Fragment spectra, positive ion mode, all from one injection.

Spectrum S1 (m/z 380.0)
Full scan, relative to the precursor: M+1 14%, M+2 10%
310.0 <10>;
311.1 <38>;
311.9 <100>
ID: Reads as inorganic or metal-containing ion. This scan alone may not settle the call. Retention time: 2358 s. Energy setting: 35.

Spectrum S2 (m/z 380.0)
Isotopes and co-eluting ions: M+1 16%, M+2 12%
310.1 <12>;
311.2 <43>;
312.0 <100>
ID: Reads as inorganic or metal-containing ion. This scan alone may not settle the call. Retention time: 2373 s. Energy setting: 35.

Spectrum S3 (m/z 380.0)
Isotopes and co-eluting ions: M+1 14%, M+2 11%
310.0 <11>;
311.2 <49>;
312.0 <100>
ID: Reads as inorganic or metal-containing ion. This scan alone may not settle the call. Retention time: 2375 s. Energy setting: 35.

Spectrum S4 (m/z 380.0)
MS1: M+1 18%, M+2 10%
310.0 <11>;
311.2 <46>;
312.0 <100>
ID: Reads as inorganic or metal-containing ion. This scan alone may not settle the call. Retention time: 2377 s. Energy setting: 35.

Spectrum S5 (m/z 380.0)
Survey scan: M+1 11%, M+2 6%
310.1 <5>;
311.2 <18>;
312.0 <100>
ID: Reads as inorganic or metal-containing ion. This scan alone may not settle the call. Retention time: 2381 s. Energy setting: 35.

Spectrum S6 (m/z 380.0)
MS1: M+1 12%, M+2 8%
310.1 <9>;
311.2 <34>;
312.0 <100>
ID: Reads as inorganic or metal-containing ion. This scan alone may not settle the call. Retention time: 2383 s. Energy setting: 35.

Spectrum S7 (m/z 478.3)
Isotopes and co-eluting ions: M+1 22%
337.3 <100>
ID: Ion formula probably C23H45NO7P+. This scan alone may not settle the call. Retention time: 2383 s. Energy setting: 35.

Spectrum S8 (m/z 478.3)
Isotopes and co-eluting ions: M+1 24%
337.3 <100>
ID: Ion formula probably C23H45NO7P+. This scan alone may not settle the call. Retention time: 2385 s. Energy setting: 35.

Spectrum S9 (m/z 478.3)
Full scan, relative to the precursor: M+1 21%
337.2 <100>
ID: Ion formula probably C23H45NO7P+. This scan alone may not settle the call. Retention time: 2387 s. Energy setting: 35.

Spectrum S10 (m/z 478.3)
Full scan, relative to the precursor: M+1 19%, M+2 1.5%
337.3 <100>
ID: Probably LPE 18:2, C23H44NO7P, as [M+H]+. Retention time: 2388 s. Energy setting: 35.

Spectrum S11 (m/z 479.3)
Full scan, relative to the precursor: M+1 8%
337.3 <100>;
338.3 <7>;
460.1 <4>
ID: Ion formula probably C23H45NO7P+. The selected precursor is its M+1 isotope peak. Retention time: 2389 s. Energy setting: 35.

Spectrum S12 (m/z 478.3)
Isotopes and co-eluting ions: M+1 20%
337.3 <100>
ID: A weak lead: LPE 18:2, C23H44NO7P, [M+H]+. This scan alone may not settle the call. Retention time: 2390 s. Energy setting: 35.

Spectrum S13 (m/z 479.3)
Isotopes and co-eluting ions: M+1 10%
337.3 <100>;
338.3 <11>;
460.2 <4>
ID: Ion formula probably C23H45NO7P+. The selected precursor is its M+1 isotope peak. Retention time: 2390 s. Energy setting: 35.

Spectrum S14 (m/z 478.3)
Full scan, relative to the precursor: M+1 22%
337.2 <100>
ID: Ion formula probably C23H45NO7P+. This scan alone may not settle the call. Retention time: 2391 s. Energy setting: 35.

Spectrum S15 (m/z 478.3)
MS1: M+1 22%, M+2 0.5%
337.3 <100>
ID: Ion formula probably C23H45NO7P+. This scan alone may not settle the call. Retention time: 2392 s. Energy setting: 35.

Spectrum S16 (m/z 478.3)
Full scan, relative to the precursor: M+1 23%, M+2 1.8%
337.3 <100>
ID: Ion formula probably C23H45NO7P+. This scan alone may not settle the call. Retention time: 2394 s. Energy setting: 35.

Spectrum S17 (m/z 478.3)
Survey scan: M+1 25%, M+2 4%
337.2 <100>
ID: Ion formula probably C23H45NO7P+. This scan alone may not settle the call. Retention time: 2396 s. Energy setting: 35.

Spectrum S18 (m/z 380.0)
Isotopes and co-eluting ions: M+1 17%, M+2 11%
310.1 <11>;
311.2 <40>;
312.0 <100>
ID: Reads as inorganic or metal-containing ion. This scan alone may not settle the call. Retention time: 2414 s. Energy setting: 35.

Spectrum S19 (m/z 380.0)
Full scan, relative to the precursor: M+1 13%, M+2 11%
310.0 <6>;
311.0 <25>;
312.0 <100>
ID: Reads as inorganic or metal-containing ion. This scan alone may not settle the call. Retention time: 2416 s. Energy setting: 35.

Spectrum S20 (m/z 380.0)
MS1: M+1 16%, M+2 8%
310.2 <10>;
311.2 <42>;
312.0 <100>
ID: Reads as inorganic or metal-containing ion. This scan alone may not settle the call. Retention time: 2418 s. Energy setting: 35.

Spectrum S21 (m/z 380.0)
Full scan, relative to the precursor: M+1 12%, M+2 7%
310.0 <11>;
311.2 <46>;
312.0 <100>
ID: Reads as inorganic or metal-containing ion. This scan alone may not settle the call. Retention time: 2420 s. Energy setting: 35.

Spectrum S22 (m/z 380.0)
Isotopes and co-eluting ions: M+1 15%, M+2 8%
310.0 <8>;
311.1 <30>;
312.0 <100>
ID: Reads as inorganic or metal-containing ion. This scan alone may not settle the call. Retention time: 2421 s. Energy setting: 35.

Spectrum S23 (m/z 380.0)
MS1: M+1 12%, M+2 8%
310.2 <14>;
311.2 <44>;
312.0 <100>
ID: Reads as inorganic or metal-containing ion. This scan alone may not settle the call. Retention time: 2424 s. Energy setting: 35.

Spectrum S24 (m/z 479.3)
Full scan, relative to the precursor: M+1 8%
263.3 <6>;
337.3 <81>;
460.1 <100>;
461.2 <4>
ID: Ion formula probably C23H45NO7P+. The selected precursor is its M+1 isotope peak. Retention time: 2430 s. Energy setting: 35.

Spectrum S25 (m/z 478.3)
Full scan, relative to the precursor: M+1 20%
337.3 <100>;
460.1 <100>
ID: Ion formula probably C23H45NO7P+. This scan alone may not settle the call. Retention time: 2431 s. Energy setting: 35.

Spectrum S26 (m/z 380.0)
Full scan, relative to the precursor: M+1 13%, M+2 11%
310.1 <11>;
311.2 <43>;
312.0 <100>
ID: Reads as inorganic or metal-containing ion. This scan alone may not settle the call. Retention time: 2449 s. Energy setting: 35.

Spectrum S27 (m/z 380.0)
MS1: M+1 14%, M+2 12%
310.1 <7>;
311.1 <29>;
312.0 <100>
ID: Reads as inorganic or metal-containing ion. This scan alone may not settle the call. Retention time: 2451 s. Energy setting: 35.

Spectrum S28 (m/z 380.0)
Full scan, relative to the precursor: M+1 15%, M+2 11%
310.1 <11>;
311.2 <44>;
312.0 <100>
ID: Reads as inorganic or metal-containing ion. This scan alone may not settle the call. Retention time: 2467 s. Energy setting: 35.

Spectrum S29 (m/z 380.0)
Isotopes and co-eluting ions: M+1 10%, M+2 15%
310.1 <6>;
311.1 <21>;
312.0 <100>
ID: Reads as inorganic or metal-containing ion. This scan alone may not settle the call. Retention time: 2469 s. Energy setting: 35.

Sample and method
Species named by the depositors: Spinacia oleracea
Instrument: LTQ-FT (Thermo Fisher Scientific)
Sample metadata: organism: Spinacia oleracea; treatment: UV cut film; tissue: leaf; cultivar: Nihon
